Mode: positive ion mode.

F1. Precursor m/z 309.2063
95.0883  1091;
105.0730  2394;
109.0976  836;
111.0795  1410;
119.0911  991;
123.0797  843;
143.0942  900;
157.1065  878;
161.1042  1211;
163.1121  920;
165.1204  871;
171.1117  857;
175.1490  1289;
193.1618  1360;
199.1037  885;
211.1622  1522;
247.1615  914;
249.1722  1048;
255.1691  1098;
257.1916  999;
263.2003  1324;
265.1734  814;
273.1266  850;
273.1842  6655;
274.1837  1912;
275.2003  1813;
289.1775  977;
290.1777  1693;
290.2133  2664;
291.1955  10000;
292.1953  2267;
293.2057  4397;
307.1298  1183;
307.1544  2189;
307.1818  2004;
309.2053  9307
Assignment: Best ion formula, uncertain: C18H29O4+. RT = 3.8 min

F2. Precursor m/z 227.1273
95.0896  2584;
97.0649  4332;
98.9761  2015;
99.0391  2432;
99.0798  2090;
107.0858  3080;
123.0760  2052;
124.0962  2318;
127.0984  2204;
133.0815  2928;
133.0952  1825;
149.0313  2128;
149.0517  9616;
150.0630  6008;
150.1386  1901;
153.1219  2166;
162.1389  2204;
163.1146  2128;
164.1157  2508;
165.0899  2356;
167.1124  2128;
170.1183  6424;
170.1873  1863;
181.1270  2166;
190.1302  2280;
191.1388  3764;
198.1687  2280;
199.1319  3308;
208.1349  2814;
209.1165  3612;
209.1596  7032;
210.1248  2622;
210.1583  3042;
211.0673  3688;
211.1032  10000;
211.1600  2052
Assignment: Neutral losses: H2O to 209.1165, CO to 199.1319. RT = 3.7 min

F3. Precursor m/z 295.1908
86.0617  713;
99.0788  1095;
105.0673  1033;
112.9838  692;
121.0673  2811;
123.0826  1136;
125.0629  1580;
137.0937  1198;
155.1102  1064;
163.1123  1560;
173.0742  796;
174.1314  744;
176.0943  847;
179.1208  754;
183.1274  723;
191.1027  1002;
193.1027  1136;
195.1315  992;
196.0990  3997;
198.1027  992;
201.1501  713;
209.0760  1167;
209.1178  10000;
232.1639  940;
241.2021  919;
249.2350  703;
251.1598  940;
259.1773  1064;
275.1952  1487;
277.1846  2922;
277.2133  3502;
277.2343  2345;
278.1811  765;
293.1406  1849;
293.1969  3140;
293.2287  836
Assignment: Best ion formula, uncertain: C17H27O4+. A better scan would help confirm this. RT = 3.9 min

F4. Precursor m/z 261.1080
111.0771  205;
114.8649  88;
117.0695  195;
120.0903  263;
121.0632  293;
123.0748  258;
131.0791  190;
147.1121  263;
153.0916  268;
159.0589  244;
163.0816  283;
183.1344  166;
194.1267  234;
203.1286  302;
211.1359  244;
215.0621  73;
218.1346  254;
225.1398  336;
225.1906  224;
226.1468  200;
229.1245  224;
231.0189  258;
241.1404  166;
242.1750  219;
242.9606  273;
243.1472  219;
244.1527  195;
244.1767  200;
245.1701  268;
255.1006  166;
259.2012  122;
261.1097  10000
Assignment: Best ion formula, uncertain: C13H18NaO4+. Another ion of the same compound would help confirm this. RT = 3.9 min

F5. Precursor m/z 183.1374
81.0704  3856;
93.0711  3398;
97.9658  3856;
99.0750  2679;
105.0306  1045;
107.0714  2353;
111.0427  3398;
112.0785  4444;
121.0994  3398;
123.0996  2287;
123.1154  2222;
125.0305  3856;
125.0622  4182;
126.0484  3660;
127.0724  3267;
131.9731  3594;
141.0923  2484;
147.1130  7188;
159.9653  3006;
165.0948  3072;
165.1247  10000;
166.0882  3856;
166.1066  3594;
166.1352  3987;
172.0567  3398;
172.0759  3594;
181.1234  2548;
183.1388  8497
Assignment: Ion formula C11H19O2+; adduct and structure open. RT = 3.8 min

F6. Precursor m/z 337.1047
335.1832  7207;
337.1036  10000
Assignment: Best ion formula, uncertain: C18H18NaO5+. Another ion of the same compound would help confirm this. RT = 3.9 min

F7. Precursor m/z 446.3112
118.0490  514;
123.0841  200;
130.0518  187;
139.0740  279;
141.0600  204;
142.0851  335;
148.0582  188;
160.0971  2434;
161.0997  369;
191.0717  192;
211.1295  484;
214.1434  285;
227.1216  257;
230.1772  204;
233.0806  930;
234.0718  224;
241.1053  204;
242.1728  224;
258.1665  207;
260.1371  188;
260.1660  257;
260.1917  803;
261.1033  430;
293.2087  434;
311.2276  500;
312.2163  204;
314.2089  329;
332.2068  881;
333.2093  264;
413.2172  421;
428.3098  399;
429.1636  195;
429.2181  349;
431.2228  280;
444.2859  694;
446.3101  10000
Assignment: By mass alone: 118.0490 C4H8NO3+. RT = 3.8 min

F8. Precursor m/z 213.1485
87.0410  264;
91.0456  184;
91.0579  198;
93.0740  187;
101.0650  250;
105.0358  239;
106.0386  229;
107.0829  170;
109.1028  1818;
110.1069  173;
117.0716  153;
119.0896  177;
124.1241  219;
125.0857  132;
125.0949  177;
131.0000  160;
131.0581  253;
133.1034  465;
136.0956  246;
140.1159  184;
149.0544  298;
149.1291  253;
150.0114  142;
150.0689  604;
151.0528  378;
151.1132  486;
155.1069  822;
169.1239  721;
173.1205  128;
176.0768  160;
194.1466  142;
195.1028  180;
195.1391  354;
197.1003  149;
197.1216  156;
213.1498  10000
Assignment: Best ion formula, uncertain: C12H21O3+. RT = 3.8 min.
Chance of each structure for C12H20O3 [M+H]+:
2-[2-(2-methyl-1,3-dioxolan-2-yl)ethyl]cyclohexan-1-one, CC1(CCC2CCCCC2=O)OCCO1 0.12
CC1(C)C2CCC3(OCCO3)C1C(O)C2 0.07
2-(11-methyl-1,5-dioxaspiro[5.5]undecan-11-yl)acetaldehyde, CC1(CC=O)CCCCC12OCCCO2 0.07
none of these 0.74
Assigned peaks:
213.1498 precursor
195.1391 C12H19O2+
169.1239 C10H17O2+
155.1069 C9H15O2+
151.1132 C10H15O+
125.0949 C8H13O+
117.0716 C9H9+
109.1028 C8H13+

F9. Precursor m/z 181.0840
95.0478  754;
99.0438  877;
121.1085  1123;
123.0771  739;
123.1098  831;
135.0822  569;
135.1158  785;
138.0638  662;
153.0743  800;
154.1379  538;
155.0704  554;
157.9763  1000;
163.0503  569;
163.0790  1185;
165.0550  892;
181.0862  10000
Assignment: Ion formula C10H13O3+; adduct and structure open. A better scan would help confirm this. RT = 3.8 min

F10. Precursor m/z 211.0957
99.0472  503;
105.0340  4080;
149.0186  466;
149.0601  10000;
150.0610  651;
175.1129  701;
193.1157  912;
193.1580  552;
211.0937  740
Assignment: Ion C11H15O4+, likely [M+H]+ of C11H14O4; structure open. A better scan would help confirm this. RT = 3.9 min.
Chance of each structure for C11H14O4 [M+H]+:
2-(2-Hydroxyethoxy)ethyl benzoate, O=C(OCCOCCO)c1ccccc1 0.22
2-(methoxymethoxy)ethyl benzoate, COCOCCOC(=O)c1ccccc1 0.04
none of these 0.74
Assigned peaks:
149.0601 C9H9O2+
105.0340 C7H5O+

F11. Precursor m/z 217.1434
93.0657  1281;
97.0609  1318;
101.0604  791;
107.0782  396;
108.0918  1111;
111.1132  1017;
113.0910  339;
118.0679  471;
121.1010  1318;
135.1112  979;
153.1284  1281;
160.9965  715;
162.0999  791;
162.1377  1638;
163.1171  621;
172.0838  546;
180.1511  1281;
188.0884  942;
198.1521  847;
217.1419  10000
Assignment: Ion formula C11H21O4+; adduct and structure open. A better scan would help confirm this. RT = 3.9 min

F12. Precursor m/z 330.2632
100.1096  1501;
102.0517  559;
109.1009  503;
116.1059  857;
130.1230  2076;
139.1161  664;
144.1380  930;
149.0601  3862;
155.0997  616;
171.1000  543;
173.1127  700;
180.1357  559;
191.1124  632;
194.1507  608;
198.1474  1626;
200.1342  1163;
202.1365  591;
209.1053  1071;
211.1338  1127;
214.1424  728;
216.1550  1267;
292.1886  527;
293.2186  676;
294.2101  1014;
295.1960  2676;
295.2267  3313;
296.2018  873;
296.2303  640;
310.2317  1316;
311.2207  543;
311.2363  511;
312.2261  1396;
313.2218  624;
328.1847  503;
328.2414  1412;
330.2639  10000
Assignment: Ion formula C18H36NO4+; adduct and structure open. A better scan would help confirm this. RT = 3.9 min

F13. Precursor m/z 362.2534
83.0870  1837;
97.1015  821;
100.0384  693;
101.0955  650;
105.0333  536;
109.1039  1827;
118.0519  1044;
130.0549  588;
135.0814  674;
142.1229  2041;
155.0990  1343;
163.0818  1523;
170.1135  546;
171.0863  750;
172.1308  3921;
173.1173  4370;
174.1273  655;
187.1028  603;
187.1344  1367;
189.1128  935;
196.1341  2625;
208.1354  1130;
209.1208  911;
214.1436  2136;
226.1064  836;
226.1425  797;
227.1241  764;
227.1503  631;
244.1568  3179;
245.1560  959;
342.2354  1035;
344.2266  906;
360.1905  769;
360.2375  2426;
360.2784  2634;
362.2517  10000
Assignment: By mass alone: 97.1015 C7H13+, 83.0870 C6H11+. RT = 3.8 min

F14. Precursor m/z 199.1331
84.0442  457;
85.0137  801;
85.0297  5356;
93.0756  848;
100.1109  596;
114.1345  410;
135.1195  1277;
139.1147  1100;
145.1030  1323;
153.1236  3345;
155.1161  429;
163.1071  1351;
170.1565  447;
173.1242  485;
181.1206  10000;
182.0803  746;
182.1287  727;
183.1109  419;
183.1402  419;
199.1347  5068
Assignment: Ion formula C11H19O3+; adduct and structure open. A better scan would help confirm this. RT = 3.7 min.
Assigned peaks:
199.1347 precursor
181.1206 C11H17O2+
145.1030 C11H13+
85.0297 C4H5O2+

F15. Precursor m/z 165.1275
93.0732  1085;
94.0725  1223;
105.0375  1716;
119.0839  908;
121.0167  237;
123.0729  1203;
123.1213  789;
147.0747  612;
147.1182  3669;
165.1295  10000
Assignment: Neutral losses: H2O to 147.1182. RT = 3.8 min

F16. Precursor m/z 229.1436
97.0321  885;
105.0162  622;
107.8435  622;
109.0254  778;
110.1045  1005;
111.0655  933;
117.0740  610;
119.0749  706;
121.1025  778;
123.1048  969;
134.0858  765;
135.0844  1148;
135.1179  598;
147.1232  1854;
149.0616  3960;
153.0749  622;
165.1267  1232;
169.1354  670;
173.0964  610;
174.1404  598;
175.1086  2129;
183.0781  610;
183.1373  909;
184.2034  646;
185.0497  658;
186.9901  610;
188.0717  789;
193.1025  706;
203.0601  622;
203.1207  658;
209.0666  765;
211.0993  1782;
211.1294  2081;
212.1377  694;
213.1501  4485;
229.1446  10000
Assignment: Ion formula C12H21O4+; adduct and structure open. A better scan would help confirm this. RT = 3.8 min

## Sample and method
Sample origin: Homo sapiens
Mass spectrometer: maXis
Clinical group: deceased
Extract: 80% methanol
Material: skin swab
Treatment: decomposition of donor body outdoors
Method: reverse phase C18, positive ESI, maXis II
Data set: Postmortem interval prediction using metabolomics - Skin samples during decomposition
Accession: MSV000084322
